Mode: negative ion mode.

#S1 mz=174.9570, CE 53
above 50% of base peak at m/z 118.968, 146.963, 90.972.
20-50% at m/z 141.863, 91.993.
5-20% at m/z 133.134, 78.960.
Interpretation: Reads as inorganic or metal-containing ion. This scan alone may not settle the call. Observed at 22.3 min.

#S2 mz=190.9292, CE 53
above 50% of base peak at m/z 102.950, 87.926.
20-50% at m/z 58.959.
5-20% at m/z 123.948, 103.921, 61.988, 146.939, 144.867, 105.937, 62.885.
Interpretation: Reads as inorganic or metal-containing ion. Observed at 22.7 min.

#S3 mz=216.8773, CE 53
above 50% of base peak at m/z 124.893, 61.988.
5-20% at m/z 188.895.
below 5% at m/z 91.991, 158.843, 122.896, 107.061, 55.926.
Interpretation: Reads as inorganic or metal-containing ion. Observed at 22.5 min.

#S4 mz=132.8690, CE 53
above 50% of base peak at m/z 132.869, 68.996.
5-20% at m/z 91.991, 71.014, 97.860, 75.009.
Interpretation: No confident formula. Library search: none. Observed at 22.1 min.

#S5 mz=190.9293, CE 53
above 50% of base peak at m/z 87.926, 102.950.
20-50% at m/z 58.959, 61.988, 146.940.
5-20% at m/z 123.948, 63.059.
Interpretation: Reads as inorganic or metal-containing ion. Observed at 22.3 min.

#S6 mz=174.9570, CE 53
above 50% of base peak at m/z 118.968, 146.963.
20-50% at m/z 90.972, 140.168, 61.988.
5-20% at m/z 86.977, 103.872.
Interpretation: Reads as inorganic or metal-containing ion. This scan alone may not settle the call. Observed at 22.6 min.

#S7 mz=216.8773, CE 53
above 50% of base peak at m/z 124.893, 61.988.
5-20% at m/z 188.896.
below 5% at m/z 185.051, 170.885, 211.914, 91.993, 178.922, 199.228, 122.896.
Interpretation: Reads as inorganic or metal-containing ion. Observed at 22.1 min.

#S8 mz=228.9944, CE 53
above 50% of base peak at m/z 68.996 [CF3- (C3H3F3O4 lost)].
20-50% at m/z 69.999.
5-20% at m/z 113.990, 112.987, 61.988, 175.942, 63.013.
Interpretation: Tentative composition C4H3F6O4-. This scan alone may not settle the call. Observed at 22.1 min.

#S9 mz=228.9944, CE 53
above 50% of base peak at m/z 68.996 [CF3- (C3H3F3O4 lost)].
20-50% at m/z 112.987.
5-20% at m/z 182.990 [C3HF6O2- (CH2O2 lost)].
Interpretation: Tentative composition C4H3F6O4-. Observed at 22.2 min.

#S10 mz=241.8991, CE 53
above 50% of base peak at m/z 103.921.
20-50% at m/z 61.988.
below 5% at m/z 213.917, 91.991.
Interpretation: Reads as inorganic or metal-containing ion. Observed at 22.3 min.

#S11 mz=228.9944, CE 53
above 50% of base peak at m/z 68.996 [CF3- (C3H3F3O4 lost)].
20-50% at m/z 69.999.
5-20% at m/z 112.987, 113.991, 91.992, 90.021.
Interpretation: Tentative composition C4H3F6O4-. This scan alone may not settle the call. Observed at 22.5 min.

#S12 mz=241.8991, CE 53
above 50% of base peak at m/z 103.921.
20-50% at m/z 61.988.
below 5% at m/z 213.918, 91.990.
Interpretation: Reads as inorganic or metal-containing ion. Observed at 22.6 min.

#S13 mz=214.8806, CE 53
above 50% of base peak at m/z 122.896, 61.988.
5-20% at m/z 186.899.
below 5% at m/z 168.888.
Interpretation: Reads as inorganic or metal-containing ion. Observed at 22.4 min.

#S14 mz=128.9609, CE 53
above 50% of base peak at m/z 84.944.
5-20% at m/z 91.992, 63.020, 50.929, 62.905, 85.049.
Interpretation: Reads as inorganic or metal-containing ion. This scan alone may not settle the call. The spectrum may be mixed. Observed at 22.7 min.

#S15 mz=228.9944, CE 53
above 50% of base peak at m/z 68.996 [CF3- (C3H3F3O4 lost)].
20-50% at m/z 112.987.
5-20% at m/z 182.990 [C3HF6O2- (CH2O2 lost)].
Interpretation: Tentative composition C4H3F6O4-. Observed at 22.6 min.

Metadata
Mass spectrometer: Thermo Q Exactive Orbitrap
Run type: pooled QC
Sample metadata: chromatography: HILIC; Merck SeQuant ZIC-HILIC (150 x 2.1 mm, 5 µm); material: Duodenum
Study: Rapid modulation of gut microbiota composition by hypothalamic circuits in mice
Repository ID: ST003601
